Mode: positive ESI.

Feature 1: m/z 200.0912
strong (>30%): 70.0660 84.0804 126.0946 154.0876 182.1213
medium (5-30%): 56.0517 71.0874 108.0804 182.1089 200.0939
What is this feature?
The ion is C9H14NO4+. RT 34.8 min.

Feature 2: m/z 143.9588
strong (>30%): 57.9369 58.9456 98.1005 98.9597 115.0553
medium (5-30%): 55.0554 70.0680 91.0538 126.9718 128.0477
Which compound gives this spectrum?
No annotation. RT 34.8 min.

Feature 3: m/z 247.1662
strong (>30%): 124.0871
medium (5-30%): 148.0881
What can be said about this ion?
Ion formula probably C12H19N6+. This scan alone may not settle the call. Estimated probability 0.73. RT 34.8 min.
Annotated peaks: 124.0871 C6H10N3+; 148.0881 C8H10N3+ (loss of C4H9N3)

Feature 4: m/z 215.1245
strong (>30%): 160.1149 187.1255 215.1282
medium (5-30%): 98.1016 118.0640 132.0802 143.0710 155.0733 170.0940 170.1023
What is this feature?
Low-mass fragments fit 132.0802 C9H10N+. RT 34.8 min.

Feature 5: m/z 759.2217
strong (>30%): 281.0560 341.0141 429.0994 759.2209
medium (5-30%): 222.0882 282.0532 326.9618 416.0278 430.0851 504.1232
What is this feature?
Likely siloxane background ion. This scan alone may not settle the call. Estimated probability 0.91. RT 34.8 min.

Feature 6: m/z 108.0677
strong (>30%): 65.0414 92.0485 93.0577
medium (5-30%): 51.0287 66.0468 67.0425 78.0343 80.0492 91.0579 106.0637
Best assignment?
Low-mass fragments fit 80.0492 C5H6N+, 78.0343 C5H4N+. RT 34.9 min.

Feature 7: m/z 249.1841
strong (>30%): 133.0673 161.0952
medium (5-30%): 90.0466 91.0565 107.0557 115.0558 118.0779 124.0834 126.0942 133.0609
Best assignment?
Ion formula probably C16H25O2+. Estimated probability 0.68. RT 34.9 min.
Annotated peaks: 90.0466 C7H6+•; 118.0779 C9H10+•; 161.0952 C11H13O+ (loss of C5H12O)
Possible structures for C16H24O2 [M+H]+ (probability): 0.10 1-(2,2-dimethyl-3H-1-benzofuran-5-yl)-2-methylpentan-1-ol, CCCC(C)C(O)c1ccc2c(c1)CC(C)(C)O2; 0.06 1-(2,2-dimethyl-3H-1-benzofuran-7-yl)-2-methylpentan-1-ol, CCCC(C)C(O)c1cccc2c1OC(C)(C)C2; 0.05 CCCc1ccc2c(c1CO)OC(C(C)(C)C)C2; 0.04 1-(2,2-dimethyl-3H-1-benzofuran-7-yl)-3-methylpentan-1-ol, CCC(C)CC(O)c1cccc2c1OC(C)(C)C2; 0.75 not listed

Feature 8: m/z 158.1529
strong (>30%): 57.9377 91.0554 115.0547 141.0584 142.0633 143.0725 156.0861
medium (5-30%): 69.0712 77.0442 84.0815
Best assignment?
Low-mass fragments fit 84.0815 C5H10N+. Commonly read as 84.0815 (lysine or pipecolate immonium), though other structures fit. RT 34.9 min.

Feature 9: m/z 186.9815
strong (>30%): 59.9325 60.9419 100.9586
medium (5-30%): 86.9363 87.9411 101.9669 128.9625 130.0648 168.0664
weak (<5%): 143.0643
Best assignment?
Likely inorganic or metal-containing ion. Estimated probability 0.80. RT 34.9 min.

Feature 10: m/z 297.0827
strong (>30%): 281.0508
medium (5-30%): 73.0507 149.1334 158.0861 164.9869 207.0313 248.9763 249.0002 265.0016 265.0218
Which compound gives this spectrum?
Likely siloxane background ion. Estimated probability 0.95. RT 34.9 min.

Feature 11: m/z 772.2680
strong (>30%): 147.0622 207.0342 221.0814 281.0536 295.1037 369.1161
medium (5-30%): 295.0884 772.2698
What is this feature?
Likely siloxane background ion. Estimated probability 0.95. RT 34.9 min.

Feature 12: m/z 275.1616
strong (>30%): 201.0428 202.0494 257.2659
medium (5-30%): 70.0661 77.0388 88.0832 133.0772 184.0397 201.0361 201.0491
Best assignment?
Low-mass fragments fit 77.0388 C6H5+, 70.0661 C4H8N+. Commonly read as 70.0661 (proline immonium), though other structures fit. RT 35.0 min.

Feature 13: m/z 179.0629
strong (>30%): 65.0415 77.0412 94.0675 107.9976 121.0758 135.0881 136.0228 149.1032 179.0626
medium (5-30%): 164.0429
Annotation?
Ion formula probably C9H11N2S+. RT 35.0 min.

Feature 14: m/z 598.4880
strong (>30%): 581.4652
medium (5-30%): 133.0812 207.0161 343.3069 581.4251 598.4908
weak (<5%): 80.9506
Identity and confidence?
Losses from the precursor: NH3 to 581.4652. Tentative formulas, best first: C35H65N3NaO3+ (score 0.12, explains 70%). RT 35.0 min.

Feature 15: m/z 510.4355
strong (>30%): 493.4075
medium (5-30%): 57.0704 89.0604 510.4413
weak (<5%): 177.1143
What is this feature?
Ion formula probably C27H60NO7+. The call may need more than this one scan. Estimated probability 0.64. RT 35.1 min.
Annotated peaks: 57.0704 C4H9+; 493.4075 C27H57O7+ (loss of NH3); 510.4413 precursor
Possible structures for C27H56O7 [M+NH4]+ (probability): 0.19 CCCCCCCCCCCCCCCOCCOCCOCCOCCOCCOCCO; 0.03 CCCCCCCCCCCCOCCOCCOCCOCCOCCOCCOC(C)C; 0.78 not listed

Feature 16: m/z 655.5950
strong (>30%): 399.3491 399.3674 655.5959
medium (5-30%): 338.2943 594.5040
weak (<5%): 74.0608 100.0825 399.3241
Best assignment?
Ion formula probably C39H79N2O5+. This scan alone may not settle the call. Estimated probability 0.69. RT 35.1 min.
Annotated peaks: 74.0608 C3H8NO+; 399.3241 C22H43N2O4+; 399.3491 C24H47O4+; 655.5959 precursor
Possible structures for C39H78N2O5 [M+H]+ (probability): 0.23 CCCCCCCCCCCCCCCC(=O)N(CCO)CC(O)CN(CCO)C(=O)CCCCCCCCCCCCCCC; 0.03 CCCCCCCCCCCCCCCC(=O)N(CCO)C(C(C)O)N(CCO)C(=O)CCCCCCCCCCCCCCC; 0.74 not listed

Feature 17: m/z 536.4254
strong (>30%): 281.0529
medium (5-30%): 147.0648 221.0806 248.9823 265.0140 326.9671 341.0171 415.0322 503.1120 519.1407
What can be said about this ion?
Likely siloxane background ion. Estimated probability 0.95. RT 35.1 min.

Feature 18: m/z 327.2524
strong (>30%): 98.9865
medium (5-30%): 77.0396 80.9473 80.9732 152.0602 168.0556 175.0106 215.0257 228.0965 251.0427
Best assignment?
Ion formula probably C19H35O4+. The call may need more than this one scan. Much of the strong signal is not assigned to this ion. RT 35.1 min.

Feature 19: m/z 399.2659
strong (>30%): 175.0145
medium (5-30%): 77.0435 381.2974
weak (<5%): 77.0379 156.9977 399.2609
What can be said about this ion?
Tentative formulas, best first: C21H39N2O3S+ (score 0.27, explains 72%). RT 35.2 min.

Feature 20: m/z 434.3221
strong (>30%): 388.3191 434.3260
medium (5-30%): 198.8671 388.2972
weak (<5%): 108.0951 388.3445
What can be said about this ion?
Losses from the precursor: CH2O2 to 388.3191. Tentative formulas, best first: C26H44NO4+ (score 0.32, explains 64%). RT 35.2 min.

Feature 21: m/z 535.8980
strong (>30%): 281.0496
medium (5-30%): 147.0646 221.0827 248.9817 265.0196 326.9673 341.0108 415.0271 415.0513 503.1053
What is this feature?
Likely siloxane background ion. Estimated probability 0.95. RT 35.3 min.

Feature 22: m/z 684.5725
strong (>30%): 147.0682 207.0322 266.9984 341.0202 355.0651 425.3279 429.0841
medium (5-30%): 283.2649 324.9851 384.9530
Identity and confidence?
Likely siloxane background ion. Estimated probability 0.95. RT 35.4 min.

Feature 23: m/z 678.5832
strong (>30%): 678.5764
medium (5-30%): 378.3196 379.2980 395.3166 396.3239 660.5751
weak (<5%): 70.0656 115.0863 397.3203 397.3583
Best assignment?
Losses from the precursor: H2O to 660.5751. Low-mass fragments fit 115.0863 C5H11N2O+, 70.0656 C4H8N+. RT 35.5 min.

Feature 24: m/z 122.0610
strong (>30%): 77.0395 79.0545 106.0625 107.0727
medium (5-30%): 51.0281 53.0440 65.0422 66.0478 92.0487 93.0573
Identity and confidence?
Losses from the precursor: HNCO to 79.0545, CH3NO to 77.0395. Low-mass fragments fit 79.0545 C6H7+, 77.0395 C6H5+. RT 35.5 min.

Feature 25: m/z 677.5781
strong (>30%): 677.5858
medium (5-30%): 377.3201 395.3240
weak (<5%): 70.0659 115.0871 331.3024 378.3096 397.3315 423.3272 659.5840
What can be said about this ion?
Low-mass fragments fit 115.0871 C5H11N2O+, 70.0659 C4H8N+. Commonly read as 70.0659 (proline immonium), though other structures fit. RT 35.5 min.

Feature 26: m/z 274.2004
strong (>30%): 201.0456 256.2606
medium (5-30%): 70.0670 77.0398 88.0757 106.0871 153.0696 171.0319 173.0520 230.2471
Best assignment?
Ion formula probably C14H28NO4+. The call may need more than this one scan. RT 35.5 min.

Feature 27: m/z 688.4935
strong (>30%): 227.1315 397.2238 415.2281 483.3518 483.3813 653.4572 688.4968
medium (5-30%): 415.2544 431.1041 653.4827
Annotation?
Ion formula probably C37H70NO10+. This scan alone may not settle the call. RT 35.6 min.

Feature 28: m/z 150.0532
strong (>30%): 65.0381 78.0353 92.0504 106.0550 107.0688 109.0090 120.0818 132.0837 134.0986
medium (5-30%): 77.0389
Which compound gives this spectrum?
Low-mass fragments fit 65.0381 C5H5+. RT 35.7 min.

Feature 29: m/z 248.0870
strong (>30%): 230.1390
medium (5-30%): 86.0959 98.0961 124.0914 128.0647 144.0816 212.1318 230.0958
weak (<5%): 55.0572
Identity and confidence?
Low-mass fragments fit 144.0816 C10H10N+, 86.0959 C5H12N+. RT 35.7 min.

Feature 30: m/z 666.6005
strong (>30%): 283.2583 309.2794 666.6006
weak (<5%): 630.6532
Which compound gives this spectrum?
Ion formula probably C41H80NO5+. RT 35.8 min.
Annotated peaks: 309.2794 C20H37O2+; 666.6006 precursor

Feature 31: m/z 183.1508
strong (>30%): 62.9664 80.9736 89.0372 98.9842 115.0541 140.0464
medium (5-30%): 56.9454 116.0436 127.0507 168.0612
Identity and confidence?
No annotation. RT 35.8 min.

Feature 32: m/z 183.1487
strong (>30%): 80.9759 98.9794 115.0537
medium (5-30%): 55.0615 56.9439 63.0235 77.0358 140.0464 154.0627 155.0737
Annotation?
Unknown. RT 35.8 min.

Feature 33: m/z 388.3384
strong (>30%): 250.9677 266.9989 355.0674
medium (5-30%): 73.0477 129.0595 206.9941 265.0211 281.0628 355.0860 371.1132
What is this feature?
Likely siloxane background ion. Estimated probability 0.95. RT 35.9 min.

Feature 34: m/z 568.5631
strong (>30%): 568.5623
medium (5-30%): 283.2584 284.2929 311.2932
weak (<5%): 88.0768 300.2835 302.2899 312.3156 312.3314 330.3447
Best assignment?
The ion is C36H74NO3+. This scan alone may not settle the call. RT 35.9 min.

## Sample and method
Source given for the study: vinegar
Mass spectrometer: Agilent 5977B,  TripleTOF5600
Material: commercial vinegar
Dataset: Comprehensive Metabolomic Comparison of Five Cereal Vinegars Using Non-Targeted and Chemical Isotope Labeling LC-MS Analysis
